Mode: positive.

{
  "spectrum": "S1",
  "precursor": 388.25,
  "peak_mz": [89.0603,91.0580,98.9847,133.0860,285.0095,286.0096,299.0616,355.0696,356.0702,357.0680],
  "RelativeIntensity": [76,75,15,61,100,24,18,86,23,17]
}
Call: Reads as magnesium adduct ion (MgC14H37N4O5Na+). Eluted at 165 s.

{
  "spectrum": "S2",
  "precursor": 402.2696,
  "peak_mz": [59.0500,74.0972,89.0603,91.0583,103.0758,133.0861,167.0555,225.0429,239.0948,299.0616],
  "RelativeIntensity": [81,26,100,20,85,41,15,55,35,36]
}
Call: By mass alone: 103.0758 C5H11O2+, 89.0603 C4H9O2+, 74.0972 C4H12N+. Eluted at 166 s.

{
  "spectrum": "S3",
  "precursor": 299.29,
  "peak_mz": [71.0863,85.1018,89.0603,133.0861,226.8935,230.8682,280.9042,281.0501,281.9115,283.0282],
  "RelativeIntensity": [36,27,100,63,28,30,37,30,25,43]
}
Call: By mass alone: 89.0603 C4H9O2+, 85.1018 C6H13+, 71.0863 C5H11+. Eluted at 166 s.

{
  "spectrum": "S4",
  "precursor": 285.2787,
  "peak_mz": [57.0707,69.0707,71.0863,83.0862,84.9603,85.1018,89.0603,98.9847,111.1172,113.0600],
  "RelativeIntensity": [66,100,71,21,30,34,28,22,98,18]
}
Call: By mass alone: 111.1172 C8H15+, 89.0603 C4H9O2+, 85.1018 C6H13+, 83.0862 C6H11+, 71.0863 C5H11+, 69.0707 C5H9+. Eluted at 166 s.

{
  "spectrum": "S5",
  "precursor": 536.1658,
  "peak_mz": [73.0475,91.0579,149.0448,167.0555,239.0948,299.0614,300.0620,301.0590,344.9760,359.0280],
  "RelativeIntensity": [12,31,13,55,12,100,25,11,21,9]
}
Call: Likely siloxane background ion. Eluted at 167 s.

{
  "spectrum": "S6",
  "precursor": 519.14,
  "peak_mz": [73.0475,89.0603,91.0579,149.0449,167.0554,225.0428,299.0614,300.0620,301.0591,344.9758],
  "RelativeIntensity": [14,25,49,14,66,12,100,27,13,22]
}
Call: Likely siloxane background ion. Eluted at 167 s.

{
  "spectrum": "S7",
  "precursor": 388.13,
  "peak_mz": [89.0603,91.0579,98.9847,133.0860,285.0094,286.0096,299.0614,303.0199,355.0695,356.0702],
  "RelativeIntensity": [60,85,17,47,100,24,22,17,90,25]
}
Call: By mass alone: 89.0603 C4H9O2+. Eluted at 167 s.

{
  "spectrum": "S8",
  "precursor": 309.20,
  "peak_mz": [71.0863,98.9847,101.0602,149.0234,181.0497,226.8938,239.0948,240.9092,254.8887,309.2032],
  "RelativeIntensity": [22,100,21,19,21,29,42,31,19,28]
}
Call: By mass alone: 101.0602 C5H9O2+, 71.0863 C5H11+. Eluted at 167 s.

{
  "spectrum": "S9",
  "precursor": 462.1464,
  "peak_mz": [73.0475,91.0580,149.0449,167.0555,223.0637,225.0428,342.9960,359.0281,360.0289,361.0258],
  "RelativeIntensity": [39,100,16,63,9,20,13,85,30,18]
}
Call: Likely siloxane background ion. Eluted at 168 s.

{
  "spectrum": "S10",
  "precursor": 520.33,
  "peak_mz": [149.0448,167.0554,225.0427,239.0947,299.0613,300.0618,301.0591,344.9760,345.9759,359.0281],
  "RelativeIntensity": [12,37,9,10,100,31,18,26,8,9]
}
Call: Likely siloxane background ion. Eluted at 169 s.

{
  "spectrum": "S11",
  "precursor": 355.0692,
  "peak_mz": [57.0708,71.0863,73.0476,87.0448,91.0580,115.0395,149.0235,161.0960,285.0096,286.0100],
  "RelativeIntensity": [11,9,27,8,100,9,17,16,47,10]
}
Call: Likely siloxane background ion. Eluted at 170 s.

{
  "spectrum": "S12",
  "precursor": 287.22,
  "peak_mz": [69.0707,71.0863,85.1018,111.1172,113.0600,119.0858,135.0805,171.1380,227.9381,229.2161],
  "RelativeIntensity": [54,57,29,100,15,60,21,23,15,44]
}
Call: By mass alone: 113.0600 C6H9O2+, 85.1018 C6H13+, 71.0863 C5H11+, 69.0707 C5H9+. Eluted at 171 s.

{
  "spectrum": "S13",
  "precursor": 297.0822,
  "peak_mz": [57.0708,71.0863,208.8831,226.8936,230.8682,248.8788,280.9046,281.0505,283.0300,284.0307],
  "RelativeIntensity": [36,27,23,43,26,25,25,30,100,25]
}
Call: By mass alone: 71.0863 C5H11+. Eluted at 172 s.

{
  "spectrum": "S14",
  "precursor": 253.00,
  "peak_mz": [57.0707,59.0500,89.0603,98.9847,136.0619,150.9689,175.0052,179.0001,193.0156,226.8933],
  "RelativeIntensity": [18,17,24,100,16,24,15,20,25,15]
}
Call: Unknown. Eluted at 173 s.

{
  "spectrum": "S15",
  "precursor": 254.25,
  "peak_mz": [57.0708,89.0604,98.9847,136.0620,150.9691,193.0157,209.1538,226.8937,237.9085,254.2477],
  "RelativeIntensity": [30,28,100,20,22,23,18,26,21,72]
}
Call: Unassigned. Eluted at 173 s.

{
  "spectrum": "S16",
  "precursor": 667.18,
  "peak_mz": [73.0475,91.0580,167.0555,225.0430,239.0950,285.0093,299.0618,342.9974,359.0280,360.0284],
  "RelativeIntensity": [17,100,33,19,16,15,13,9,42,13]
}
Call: Likely siloxane background ion. Eluted at 174 s.

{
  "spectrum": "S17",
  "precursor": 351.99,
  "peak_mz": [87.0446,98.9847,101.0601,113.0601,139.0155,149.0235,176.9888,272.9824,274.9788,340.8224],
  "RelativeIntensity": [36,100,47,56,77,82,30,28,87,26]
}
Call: By mass alone: 113.0601 C6H9O2+, 101.0601 C5H9O2+, 87.0446 C4H7O2+. Eluted at 174 s.

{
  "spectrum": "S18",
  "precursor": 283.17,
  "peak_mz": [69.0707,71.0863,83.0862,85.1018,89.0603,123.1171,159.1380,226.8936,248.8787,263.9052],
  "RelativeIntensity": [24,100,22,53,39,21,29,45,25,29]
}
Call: By mass alone: 123.1171 C9H15+, 89.0603 C4H9O2+, 85.1018 C6H13+, 83.0862 C6H11+, 71.0863 C5H11+, 69.0707 C5H9+. Eluted at 174 s.

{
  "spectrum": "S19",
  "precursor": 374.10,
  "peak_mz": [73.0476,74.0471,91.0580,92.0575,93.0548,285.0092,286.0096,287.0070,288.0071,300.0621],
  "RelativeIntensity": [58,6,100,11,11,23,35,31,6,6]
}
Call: Likely metal adduct ion. Eluted at 175 s.

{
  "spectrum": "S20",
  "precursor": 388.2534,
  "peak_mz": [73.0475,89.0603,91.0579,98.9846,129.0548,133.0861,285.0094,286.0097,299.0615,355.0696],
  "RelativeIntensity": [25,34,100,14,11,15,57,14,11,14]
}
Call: By mass alone: 89.0603 C4H9O2+. Eluted at 177 s.

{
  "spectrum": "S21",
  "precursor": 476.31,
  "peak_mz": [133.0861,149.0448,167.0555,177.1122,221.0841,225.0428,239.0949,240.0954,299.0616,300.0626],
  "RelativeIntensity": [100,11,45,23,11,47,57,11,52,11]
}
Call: Likely siloxane background ion. Eluted at 177 s.

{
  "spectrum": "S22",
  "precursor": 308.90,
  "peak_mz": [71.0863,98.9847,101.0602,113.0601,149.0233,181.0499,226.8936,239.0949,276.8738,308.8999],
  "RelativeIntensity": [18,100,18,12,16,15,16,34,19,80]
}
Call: By mass alone: 101.0602 C5H9O2+, 71.0863 C5H11+. Eluted at 178 s.

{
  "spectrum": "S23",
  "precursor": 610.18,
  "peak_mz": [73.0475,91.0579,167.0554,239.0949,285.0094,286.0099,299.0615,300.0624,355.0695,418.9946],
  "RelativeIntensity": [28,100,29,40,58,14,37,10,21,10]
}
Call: Likely siloxane background ion. Eluted at 178 s.

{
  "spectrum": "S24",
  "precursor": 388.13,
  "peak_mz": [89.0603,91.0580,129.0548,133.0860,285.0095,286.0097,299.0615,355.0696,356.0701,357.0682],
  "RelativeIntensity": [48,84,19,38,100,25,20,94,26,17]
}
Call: By mass alone: 129.0548 C6H9O3+, 89.0603 C4H9O2+. Eluted at 179 s.

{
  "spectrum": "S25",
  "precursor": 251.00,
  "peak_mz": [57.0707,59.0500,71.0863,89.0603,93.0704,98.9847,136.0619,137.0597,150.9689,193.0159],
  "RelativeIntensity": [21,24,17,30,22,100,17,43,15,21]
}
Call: Unassigned. Eluted at 179 s.

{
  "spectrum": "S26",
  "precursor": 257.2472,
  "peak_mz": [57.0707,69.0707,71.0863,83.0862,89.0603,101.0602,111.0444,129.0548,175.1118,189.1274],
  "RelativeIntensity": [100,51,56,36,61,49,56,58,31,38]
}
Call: By mass alone: 101.0602 C5H9O2+, 89.0603 C4H9O2+, 83.0862 C6H11+, 71.0863 C5H11+, 69.0707 C5H9+. Eluted at 180 s.

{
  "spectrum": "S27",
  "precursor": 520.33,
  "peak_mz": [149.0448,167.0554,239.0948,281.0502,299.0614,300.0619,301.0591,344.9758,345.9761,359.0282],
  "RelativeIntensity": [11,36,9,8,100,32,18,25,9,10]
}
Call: Likely siloxane background ion. Eluted at 181 s.

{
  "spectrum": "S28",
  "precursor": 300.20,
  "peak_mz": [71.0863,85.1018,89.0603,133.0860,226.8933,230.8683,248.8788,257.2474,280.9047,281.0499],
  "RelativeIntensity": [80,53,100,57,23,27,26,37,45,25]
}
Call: By mass alone: 89.0603 C4H9O2+, 85.1018 C6H13+, 71.0863 C5H11+. Eluted at 181 s.

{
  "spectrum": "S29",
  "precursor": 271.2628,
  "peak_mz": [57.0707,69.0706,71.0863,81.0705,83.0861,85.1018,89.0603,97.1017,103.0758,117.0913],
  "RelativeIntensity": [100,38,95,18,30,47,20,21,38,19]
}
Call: By mass alone: 117.0913 C6H13O2+, 103.0758 C5H11O2+, 97.1017 C7H13+, 89.0603 C4H9O2+, 85.1018 C6H13+, 83.0861 C6H11+, 71.0863 C5H11+, 69.0706 C5H9+. Eluted at 182 s.

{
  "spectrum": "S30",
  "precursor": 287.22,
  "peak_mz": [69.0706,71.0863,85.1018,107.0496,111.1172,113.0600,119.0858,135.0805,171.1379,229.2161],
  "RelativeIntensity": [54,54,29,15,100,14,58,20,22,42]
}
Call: By mass alone: 85.1018 C6H13+, 71.0863 C5H11+, 69.0706 C5H9+. Eluted at 182 s.

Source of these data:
Organism: Theonella swinhoei
MS platform: Q Exactive
Material: whole sponge
Strain: yellow chemotype
Data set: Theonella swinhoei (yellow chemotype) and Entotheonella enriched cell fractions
